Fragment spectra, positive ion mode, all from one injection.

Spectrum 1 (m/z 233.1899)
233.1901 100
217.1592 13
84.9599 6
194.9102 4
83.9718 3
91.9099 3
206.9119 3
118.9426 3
Ion formula C16H25O+; adduct and structure open. A better scan would help confirm this. Elutes at 6.5 min.

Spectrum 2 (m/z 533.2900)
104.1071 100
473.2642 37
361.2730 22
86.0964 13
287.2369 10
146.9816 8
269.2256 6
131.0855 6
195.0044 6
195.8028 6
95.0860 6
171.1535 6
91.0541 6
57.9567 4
Fragments with one fitting formula: 131.0855 C10H11+, 104.1071 C5H14NO+, 95.0860 C7H11+, 91.0541 C7H7+, 86.0964 C5H12N+. Often a marker: 104.1071 (choline); isomers are possible. Elutes at 6.5 min.

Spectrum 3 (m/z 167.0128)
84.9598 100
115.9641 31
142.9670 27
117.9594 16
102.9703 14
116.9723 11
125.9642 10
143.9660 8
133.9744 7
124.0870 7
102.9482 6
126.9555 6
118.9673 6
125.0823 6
Likely inorganic or metal-containing ion. Elutes at 6.4 min.

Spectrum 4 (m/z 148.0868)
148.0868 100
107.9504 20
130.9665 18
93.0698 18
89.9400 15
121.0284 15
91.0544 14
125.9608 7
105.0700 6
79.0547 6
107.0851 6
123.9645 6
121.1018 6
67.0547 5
Ion formula C8H10N3+; adduct and structure open. A better scan would help confirm this. Elutes at 6.6 min.

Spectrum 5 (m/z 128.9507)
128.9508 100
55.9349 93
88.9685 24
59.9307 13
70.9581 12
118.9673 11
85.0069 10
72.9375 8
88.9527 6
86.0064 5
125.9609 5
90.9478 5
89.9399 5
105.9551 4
Likely inorganic or metal-containing ion. Elutes at 6.4 min.

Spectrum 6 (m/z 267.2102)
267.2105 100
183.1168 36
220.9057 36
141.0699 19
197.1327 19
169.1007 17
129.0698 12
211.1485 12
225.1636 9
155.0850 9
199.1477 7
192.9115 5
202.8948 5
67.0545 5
Tentative composition C20H27+. Elutes at 6.6 min.
Assigned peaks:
  267.2105 = C20H27+ precursor
  225.1636 = C17H21+ (loss of C3H6)
  211.1485 = C16H19+ (loss of C4H8)
  199.1477 = C15H19+ (loss of C5H8)
  197.1327 = C15H17+ (loss of C5H10)
  183.1168 = C14H15+ (loss of C6H12)
  169.1007 = C13H13+ (loss of C7H14)
  155.0850 = C12H11+
  141.0699 = C11H9+
  129.0698 = C10H9+
  67.0545 = C5H7+

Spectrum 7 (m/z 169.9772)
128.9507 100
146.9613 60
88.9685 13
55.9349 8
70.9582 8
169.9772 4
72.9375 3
Likely inorganic or metal-containing ion. Elutes at 6.6 min.

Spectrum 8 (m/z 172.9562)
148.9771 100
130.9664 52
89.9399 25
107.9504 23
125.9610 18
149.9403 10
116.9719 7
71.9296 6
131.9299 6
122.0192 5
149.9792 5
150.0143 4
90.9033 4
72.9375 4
Likely inorganic or metal-containing ion. Elutes at 6.5 min.

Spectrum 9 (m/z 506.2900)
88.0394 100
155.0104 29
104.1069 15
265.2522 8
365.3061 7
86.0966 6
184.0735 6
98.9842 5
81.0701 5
A weak lead: LPS O-18:3, C24H44NO8P, [M+H]+. Elutes at 6.6 min.
Assigned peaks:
  365.3061 = C23H41O3+
  265.2522 = C18H33O+
  184.0735 = C5H15NO4P+
  155.0104 = C3H8O5P+
  104.1069 = C5H14NO+
  98.9842 = H4O4P+
  88.0394 = C3H6NO2+
  86.0966 = C5H12N+
  81.0701 = C6H9+

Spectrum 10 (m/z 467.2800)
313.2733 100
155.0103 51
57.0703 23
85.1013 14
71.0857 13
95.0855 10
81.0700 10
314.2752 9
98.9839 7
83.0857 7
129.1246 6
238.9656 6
Fragments with one fitting formula: 95.0855 C7H11+, 85.1013 C6H13+, 83.0857 C6H11+, 81.0700 C6H9+, 71.0857 C5H11+, 57.0703 C4H9+. Elutes at 6.6 min.

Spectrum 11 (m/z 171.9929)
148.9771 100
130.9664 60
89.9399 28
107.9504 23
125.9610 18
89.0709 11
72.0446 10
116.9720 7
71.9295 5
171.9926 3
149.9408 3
Likely inorganic or metal-containing ion. Elutes at 6.5 min.

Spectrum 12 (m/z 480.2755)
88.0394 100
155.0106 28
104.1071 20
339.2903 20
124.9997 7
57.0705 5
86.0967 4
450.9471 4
Fragments with one fitting formula: 104.1071 C5H14NO+, 88.0394 C3H6NO2+. Often a marker: 104.1071 (choline); isomers are possible. Elutes at 6.5 min.

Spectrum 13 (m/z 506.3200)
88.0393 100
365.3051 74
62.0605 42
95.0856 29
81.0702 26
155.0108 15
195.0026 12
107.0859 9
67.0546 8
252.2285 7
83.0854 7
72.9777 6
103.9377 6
Fragments with one fitting formula: 107.0859 C8H11+, 95.0856 C7H11+, 88.0393 C3H6NO2+, 83.0854 C6H11+, 81.0702 C6H9+, 67.0546 C5H7+, 62.0605 C2H8NO+. Elutes at 6.5 min.

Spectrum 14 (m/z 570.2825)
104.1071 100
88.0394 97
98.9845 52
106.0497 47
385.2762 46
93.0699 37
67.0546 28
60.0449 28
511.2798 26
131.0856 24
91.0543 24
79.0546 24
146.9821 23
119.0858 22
A weak lead: LPS 22:6, C28H44NO9P, [M+H]+. Elutes at 6.5 min.
Assigned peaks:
  131.0856 = C10H11+
  119.0858 = C9H11+
  106.0497 = C3H8NO3+
  104.1071 = C5H14NO+
  98.9845 = H4O4P+
  93.0699 = C7H9+
  91.0543 = C7H7+
  88.0394 = C3H6NO2+
  79.0546 = C6H7+
  67.0546 = C5H7+
  60.0449 = C2H6NO+

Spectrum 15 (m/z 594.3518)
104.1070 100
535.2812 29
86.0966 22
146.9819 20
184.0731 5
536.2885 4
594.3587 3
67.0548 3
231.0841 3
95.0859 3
A weak lead: LPC 22:4, C30H54NO7P, [M+Na]+. Elutes at 6.5 min.
Assigned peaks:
  594.3587 = C30H54NNaO7P+ precursor
  535.2812 = C27H45NaO7P+ (loss of C3H9N)
  146.9819 = C2H5NaO4P+
  104.1070 = C5H14NO+
  86.0966 = C5H12N+

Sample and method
Organism or sample type: Mus musculus
MS platform: Q Exactive
Study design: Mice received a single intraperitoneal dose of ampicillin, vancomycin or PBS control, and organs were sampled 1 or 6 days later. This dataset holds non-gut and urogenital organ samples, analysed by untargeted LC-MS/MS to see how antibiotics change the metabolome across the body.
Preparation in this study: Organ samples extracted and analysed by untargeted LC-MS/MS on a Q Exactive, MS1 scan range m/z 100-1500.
Material: lung
Sex: female
Study: ABX 3D Mouse Plates 22-28
